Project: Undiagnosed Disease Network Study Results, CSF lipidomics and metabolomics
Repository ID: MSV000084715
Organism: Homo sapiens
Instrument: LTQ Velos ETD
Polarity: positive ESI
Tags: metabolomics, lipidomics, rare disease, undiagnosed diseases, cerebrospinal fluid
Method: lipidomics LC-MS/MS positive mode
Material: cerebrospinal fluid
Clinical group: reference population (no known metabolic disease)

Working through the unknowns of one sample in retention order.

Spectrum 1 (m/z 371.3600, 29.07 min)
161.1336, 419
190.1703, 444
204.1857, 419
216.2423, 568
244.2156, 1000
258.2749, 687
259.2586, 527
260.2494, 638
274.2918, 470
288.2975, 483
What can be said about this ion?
Formula: undetermined. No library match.

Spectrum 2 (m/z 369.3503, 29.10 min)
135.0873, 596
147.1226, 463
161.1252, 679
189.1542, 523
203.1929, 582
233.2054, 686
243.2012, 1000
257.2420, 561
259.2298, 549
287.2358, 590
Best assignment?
The ion is C27H45+. A better scan would help confirm this. Much of the strong signal is not assigned to this ion.

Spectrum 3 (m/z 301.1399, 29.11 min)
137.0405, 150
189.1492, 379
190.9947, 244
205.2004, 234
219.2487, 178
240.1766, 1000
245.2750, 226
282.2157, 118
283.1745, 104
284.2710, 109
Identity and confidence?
The ion is C16H22NaO4+. This ion alone may not settle the call.

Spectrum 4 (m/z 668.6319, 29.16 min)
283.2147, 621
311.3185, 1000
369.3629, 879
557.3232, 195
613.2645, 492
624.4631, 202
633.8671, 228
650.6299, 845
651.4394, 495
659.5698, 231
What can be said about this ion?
Best ion formula, uncertain: C45H82NO2+.

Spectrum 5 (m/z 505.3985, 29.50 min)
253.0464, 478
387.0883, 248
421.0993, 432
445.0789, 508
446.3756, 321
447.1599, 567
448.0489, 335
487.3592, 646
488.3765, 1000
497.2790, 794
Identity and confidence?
Best ion formula, uncertain: C30H53N2O4+. A better scan would help confirm this.

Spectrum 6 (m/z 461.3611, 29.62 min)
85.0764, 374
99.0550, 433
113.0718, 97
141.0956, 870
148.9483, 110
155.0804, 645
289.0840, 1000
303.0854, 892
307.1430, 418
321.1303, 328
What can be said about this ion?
Best ion formula, uncertain: C29H49O4+. A better scan would help confirm this. Much of the strong signal is not assigned to this ion.

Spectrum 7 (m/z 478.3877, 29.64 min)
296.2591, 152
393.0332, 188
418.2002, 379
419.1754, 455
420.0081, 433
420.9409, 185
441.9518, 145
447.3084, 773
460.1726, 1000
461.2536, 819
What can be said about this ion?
Best ion formula, uncertain: C29H52NO4+. Much of the strong signal is not assigned to this ion.

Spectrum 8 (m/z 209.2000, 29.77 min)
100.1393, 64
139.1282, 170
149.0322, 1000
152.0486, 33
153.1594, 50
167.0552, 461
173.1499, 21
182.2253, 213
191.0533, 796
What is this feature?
Best ion formula, uncertain: C13H25N2+. A better scan would help confirm this. Much of the strong signal is not assigned to this ion.

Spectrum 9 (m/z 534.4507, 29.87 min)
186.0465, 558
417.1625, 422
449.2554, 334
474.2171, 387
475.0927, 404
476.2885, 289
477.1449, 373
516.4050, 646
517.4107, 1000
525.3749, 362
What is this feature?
Best ion formula, uncertain: C33H60NO4+. A better scan would help confirm this.

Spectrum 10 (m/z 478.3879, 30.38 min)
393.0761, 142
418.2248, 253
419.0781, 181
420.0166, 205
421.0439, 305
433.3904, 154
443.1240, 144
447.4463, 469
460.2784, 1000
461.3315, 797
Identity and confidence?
Best ion formula, uncertain: C29H52NO4+. A better scan would help confirm this. Much of the strong signal is not assigned to this ion.

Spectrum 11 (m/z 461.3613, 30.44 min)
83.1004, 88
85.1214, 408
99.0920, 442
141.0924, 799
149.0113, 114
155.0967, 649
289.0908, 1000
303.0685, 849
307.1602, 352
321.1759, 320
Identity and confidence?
Best ion formula, uncertain: C29H49O4+. This ion alone may not settle the call. Much of the strong signal is not assigned to this ion.

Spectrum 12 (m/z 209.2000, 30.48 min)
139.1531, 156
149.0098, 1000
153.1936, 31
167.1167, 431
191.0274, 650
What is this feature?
Best ion formula, uncertain: C13H25N2+. A better scan would help confirm this. Much of the strong signal is not assigned to this ion.

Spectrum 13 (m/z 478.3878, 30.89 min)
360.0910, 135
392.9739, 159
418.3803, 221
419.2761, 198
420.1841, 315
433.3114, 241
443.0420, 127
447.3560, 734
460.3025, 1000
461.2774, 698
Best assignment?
Best ion formula, uncertain: C29H52NO4+. A better scan would help confirm this. Much of the strong signal is not assigned to this ion.

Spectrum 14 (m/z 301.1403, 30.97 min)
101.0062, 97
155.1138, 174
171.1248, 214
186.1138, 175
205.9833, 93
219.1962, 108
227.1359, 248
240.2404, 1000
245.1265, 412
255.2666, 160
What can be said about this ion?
The ion is C16H22NaO4+. This ion alone may not settle the call.

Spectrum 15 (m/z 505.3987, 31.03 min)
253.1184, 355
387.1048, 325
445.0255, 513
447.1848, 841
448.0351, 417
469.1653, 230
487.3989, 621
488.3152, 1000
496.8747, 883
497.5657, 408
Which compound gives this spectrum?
Best ion formula, uncertain: C30H53N2O4+. A better scan would help confirm this. Much of the strong signal is not assigned to this ion.

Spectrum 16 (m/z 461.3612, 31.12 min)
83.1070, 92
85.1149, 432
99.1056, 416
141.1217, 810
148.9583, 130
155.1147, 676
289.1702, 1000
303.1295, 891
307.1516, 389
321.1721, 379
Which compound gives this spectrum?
Best ion formula, uncertain: C29H49O4+. This ion alone may not settle the call. Much of the strong signal is not assigned to this ion.

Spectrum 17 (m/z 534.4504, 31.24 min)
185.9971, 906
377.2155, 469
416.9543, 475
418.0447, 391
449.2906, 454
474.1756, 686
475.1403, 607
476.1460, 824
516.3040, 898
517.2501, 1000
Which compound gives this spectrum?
Best ion formula, uncertain: C33H60NO4+. A better scan would help confirm this. Much of the strong signal is not assigned to this ion.

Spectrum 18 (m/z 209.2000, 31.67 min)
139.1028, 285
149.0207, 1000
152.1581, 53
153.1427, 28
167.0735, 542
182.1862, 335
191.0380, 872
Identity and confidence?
Best ion formula, uncertain: C13H25N2+. A better scan would help confirm this. Much of the strong signal is not assigned to this ion.

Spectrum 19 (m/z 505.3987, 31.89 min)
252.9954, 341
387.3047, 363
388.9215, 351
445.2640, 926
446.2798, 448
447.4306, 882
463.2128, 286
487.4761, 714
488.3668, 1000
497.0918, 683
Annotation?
Best ion formula, uncertain: C30H53N2O4+. A better scan would help confirm this.

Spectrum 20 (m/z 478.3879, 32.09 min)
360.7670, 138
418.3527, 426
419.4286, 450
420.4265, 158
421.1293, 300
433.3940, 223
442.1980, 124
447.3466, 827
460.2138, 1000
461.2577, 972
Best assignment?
Best ion formula, uncertain: C29H52NO4+. A better scan would help confirm this. Much of the strong signal is not assigned to this ion.

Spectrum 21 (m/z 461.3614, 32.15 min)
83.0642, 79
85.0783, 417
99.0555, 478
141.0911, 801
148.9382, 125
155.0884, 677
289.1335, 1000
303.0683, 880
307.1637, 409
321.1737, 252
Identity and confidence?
Best ion formula, uncertain: C29H49O4+. This ion alone may not settle the call. Much of the strong signal is not assigned to this ion.

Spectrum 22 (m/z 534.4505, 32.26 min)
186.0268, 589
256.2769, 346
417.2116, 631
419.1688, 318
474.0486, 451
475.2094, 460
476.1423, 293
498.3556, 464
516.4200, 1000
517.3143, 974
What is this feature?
Best ion formula, uncertain: C33H60NO4+. A better scan would help confirm this. Much of the strong signal is not assigned to this ion.

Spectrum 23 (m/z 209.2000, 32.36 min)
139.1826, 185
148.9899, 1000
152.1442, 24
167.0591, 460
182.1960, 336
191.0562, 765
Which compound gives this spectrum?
Best ion formula, uncertain: C13H25N2+. A better scan would help confirm this. Much of the strong signal is not assigned to this ion.

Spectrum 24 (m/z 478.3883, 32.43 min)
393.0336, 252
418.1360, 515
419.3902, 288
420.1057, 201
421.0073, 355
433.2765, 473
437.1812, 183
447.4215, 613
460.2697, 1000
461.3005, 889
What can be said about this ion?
Best ion formula, uncertain: C29H52NO4+. A better scan would help confirm this. Much of the strong signal is not assigned to this ion.

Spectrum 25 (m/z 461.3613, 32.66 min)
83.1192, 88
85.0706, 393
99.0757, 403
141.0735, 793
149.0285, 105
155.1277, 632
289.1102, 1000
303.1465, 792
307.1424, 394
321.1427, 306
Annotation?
Best ion formula, uncertain: C29H49O4+. This ion alone may not settle the call. Much of the strong signal is not assigned to this ion.

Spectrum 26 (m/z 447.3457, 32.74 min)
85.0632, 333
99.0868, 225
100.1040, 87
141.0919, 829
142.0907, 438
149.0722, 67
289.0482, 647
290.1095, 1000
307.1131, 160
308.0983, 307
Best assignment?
Best ion formula, uncertain: C28H47O4+. A better scan would help confirm this. Much of the strong signal is not assigned to this ion.

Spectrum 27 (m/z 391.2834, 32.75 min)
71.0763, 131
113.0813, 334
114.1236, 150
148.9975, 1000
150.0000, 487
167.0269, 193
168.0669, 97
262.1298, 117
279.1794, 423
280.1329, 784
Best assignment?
The ion is C24H39O4+. A better scan would help confirm this. Much of the strong signal is not assigned to this ion.

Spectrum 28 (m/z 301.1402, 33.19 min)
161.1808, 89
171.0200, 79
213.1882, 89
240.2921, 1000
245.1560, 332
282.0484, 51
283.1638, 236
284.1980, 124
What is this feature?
The ion is C16H22NaO4+. This ion alone may not settle the call.

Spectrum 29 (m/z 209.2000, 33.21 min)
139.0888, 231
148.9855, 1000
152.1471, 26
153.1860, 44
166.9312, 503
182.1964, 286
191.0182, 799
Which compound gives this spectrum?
Reads as siloxane background ion. A better scan would help confirm this.

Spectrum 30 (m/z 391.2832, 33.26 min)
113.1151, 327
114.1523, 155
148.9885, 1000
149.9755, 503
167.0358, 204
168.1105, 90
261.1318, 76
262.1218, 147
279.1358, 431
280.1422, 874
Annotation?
Best ion formula, uncertain: C24H39O4+. A better scan would help confirm this. Much of the strong signal is not assigned to this ion.
